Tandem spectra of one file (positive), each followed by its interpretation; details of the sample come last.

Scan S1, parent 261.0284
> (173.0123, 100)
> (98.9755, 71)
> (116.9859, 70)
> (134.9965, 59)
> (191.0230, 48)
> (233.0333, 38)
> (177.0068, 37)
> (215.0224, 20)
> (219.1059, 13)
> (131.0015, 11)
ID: Probably not a sample metabolite as such: calcium adduct ion, CaC8H13O7+. Estimated probability 0.82. Eluted at 2.7 min.

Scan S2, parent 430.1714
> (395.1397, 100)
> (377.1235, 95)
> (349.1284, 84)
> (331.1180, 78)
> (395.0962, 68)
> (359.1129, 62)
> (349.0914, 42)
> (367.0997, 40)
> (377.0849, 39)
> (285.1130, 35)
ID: Ion C19H28NO10+, likely [M+NH4]+ of C19H24O10; structure open. Estimated probability 0.98. Eluted at 3.3 min.
Peak formulas, by exact mass: m/z 285.1130 C17H17O4+; m/z 331.1180 C18H19O6+; m/z 349.0914 C17H17O8+; m/z 349.1284 C18H21O7+; m/z 359.1129 C19H19O7+; m/z 377.1235 C19H21O8+

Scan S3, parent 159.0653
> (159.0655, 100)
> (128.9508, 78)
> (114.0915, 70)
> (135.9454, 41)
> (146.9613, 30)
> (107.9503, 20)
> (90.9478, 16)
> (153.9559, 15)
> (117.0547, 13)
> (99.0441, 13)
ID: Composition C7H11O4+; not identified further. A better scan would help confirm this. Much of the strong signal is not assigned to this ion. Eluted at 2.7 min.

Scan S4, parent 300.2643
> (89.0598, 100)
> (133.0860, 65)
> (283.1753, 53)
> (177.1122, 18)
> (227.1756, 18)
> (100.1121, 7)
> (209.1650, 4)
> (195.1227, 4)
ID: Low-mass fragments fit 100.1121 C6H14N+, 89.0598 C4H9O2+. Eluted at 3.0 min.

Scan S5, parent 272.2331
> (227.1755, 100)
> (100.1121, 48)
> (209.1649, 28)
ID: Best ion formula, uncertain: C14H30N3O2+. A better scan would help confirm this. Estimated probability 0.73. Eluted at 3.1 min.
Peak formulas, by exact mass: m/z 100.1121 C6H14N+; m/z 209.1649 C12H21N2O+; m/z 227.1755 C12H23N2O2+

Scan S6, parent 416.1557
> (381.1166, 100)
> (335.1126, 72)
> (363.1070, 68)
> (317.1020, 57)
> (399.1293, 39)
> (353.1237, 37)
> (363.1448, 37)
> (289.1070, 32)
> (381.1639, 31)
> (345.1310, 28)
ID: Ion C18H26NO10+, likely [M+NH4]+ of C18H22O10; structure open. Estimated probability 0.98. Eluted at 3.3 min.
Peak formulas, by exact mass: m/z 289.1070 C16H17O5+; m/z 317.1020 C17H17O6+; m/z 335.1126 C17H19O7+; m/z 353.1237 C17H21O8+; m/z 363.1070 C18H19O8+; m/z 399.1293 C18H23O10+

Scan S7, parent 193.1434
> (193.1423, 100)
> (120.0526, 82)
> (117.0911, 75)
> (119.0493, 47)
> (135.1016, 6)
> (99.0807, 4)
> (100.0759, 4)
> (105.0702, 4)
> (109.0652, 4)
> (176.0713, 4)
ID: Ion C9H21O4+, likely [M+H]+ of C9H20O4; structure open. Eluted at 3.3 min.

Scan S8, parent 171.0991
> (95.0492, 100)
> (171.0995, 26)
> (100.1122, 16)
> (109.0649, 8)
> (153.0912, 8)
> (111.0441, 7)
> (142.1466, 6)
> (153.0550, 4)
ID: Composition C7H16NaO3+; not identified further. Another ion of the same compound would help confirm this. Eluted at 3.3 min.

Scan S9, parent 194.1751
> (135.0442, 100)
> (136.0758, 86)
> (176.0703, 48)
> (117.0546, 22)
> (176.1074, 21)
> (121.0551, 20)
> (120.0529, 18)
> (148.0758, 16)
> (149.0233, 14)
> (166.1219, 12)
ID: Not annotated. Eluted at 3.3 min.

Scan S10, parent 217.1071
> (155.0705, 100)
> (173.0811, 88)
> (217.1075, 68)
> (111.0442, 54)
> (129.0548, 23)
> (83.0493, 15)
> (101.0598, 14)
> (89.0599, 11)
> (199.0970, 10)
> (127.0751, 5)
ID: [M+H]+ of C10H16O5; a weak lead is Lactone G (AA-DEG), O=C1CCCCC(=O)OCCOCCO1 or something close to it. Estimated probability 0.62. Eluted at 3.0 min.
Peak formulas, by exact mass: m/z 83.0493 C5H7O+; m/z 89.0599 C4H9O2+; m/z 101.0598 C5H9O2+; m/z 111.0442 C6H7O2+; m/z 127.0751 C7H11O2+; m/z 129.0548 C6H9O3+; m/z 155.0705 C8H11O3+; m/z 173.0811 C8H13O4+; m/z 199.0970 C10H15O4+; m/z 217.1075 precursor
Chance of each structure for C10H16O5 [M+H]+: Lactone G (AA-DEG), O=C1CCCCC(=O)OCCOCCO1, p=0.43; other, p=0.57

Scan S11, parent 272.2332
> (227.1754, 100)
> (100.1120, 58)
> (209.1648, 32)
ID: Best ion formula, uncertain: C14H30N3O2+. A better scan would help confirm this. Estimated probability 0.71. Eluted at 3.0 min.
Peak formulas, by exact mass: m/z 100.1120 C6H14N+; m/z 209.1648 C12H21N2O+; m/z 227.1754 C12H23N2O2+

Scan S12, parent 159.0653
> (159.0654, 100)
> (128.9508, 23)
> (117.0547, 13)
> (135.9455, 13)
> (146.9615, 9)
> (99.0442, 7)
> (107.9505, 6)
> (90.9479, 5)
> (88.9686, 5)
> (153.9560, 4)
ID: Likely inorganic or metal-containing ion. Estimated probability 0.80. Eluted at 2.6 min.

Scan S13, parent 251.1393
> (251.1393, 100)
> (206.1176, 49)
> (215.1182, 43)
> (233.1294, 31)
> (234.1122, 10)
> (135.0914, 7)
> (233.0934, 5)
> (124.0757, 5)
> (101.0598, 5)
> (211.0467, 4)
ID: Tentatively Cladosin C (major tautomer), CC(C)=C1NC(=O)C(C(=N)C=CCC(C)O)=C1O (C13H18N2O3, [M+H]+). A better scan would help confirm this. Estimated probability 0.58. Eluted at 2.9 min.
Peak formulas, by exact mass: m/z 101.0598 C5H9O2+; m/z 124.0757 C7H10NO+; m/z 135.0914 C8H11N2+; m/z 206.1176 C12H16NO2+; m/z 215.1182 C13H15N2O+; m/z 233.1294 C13H17N2O2+; m/z 234.1122 C13H16NO3+; m/z 251.1393 precursor
Chance of each structure for C13H18N2O3 [M+H]+: Cladosin C (major tautomer), CC(C)=C1NC(=O)C(C(=N)C=CCC(C)O)=C1O, p=0.58; COc1cccc(CN2CCCC(C(=O)O)C2)n1, p=0.04; other, p=0.38

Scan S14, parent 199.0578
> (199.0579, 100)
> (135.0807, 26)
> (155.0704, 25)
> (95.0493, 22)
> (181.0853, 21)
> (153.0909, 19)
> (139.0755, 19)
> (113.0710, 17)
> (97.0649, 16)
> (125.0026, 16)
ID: Composition C7H12NaO5+; not identified further. Another ion of the same compound would help confirm this. Eluted at 2.7 min.

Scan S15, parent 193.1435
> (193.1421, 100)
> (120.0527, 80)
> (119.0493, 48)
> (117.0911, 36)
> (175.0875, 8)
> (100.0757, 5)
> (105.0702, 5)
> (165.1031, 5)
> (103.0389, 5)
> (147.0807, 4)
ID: Low-mass fragments fit 117.0911 C6H13O2+. Eluted at 3.2 min.

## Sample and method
Source given for the study: environmental samples
Mass spectrometer: Q Exactive
Setting: coral reef
Material: reef water dissolved organic matter
Data set: Moorea2021 Diel PearlJam Recharge
